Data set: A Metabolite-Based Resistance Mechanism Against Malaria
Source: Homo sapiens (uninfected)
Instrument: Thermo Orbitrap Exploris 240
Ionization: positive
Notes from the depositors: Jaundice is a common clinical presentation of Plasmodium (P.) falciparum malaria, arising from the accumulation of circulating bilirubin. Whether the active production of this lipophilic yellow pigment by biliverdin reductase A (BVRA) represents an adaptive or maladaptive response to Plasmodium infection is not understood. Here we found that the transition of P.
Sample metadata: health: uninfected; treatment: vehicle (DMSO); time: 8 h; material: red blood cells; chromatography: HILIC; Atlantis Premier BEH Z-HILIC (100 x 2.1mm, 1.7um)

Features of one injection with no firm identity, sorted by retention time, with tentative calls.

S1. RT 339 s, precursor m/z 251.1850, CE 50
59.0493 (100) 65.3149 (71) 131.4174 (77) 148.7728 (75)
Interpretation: Tentative composition C12H27O5+. This scan alone may not settle the call. Some main peaks are unassigned, so the spectrum may be mixed.

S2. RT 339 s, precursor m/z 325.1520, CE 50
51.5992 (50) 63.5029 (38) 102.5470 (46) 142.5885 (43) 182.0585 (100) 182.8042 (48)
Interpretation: Tentative composition C14H26KN2O4+. This ion alone may not settle the call. Some main peaks are unassigned, so the spectrum may be mixed.

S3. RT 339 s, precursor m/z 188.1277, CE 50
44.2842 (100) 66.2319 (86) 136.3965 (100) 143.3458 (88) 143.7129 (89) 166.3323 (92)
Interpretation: Tentative composition C9H18NO3+. This ion alone may not settle the call. Some main peaks are unassigned, so the spectrum may be mixed. The spectrum may be mixed.

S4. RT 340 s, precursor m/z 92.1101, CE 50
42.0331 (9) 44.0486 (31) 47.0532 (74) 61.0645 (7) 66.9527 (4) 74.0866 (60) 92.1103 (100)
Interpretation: Precursor loses C2H7N to 47.0532. No formula scored well. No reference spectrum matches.

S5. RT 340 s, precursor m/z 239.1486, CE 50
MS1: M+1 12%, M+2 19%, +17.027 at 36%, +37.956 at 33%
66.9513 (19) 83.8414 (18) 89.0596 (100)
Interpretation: Tentatively pentaethylene glycol, OCCOCCOCCOCCOCCO or a related isomer (C10H22O6, [M+H]+). This scan alone may not settle the call.
Structure candidates for C10H22O6 [M+H]+, most likely first: pentaethylene glycol, OCCOCCOCCOCCOCCO, p=34%; other, p=66%
Annotated peaks: 89.0596 = C4H9O2+

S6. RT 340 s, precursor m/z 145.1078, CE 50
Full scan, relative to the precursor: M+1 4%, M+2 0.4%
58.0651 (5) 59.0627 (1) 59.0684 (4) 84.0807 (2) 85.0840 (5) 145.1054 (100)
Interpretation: By mass alone: 84.0807 C5H10N+, 58.0651 C3H8N+. Often a marker: 84.0807 (lysine or pipecolate immonium); isomers are possible. No formula scored well. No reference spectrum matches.

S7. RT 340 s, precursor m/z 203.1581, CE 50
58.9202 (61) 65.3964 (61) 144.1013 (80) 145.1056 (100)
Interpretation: The ion is C9H20N3O2+. What was isolated is the M+1 isotope of that ion.

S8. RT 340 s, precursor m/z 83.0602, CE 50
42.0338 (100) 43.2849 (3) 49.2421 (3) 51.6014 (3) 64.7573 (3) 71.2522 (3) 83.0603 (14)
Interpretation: The ion is C4H7N2+. This scan alone may not settle the call.
Annotated peaks: 83.0603 = precursor; 42.0338 = C2H4N+ (loss of C2H3N)
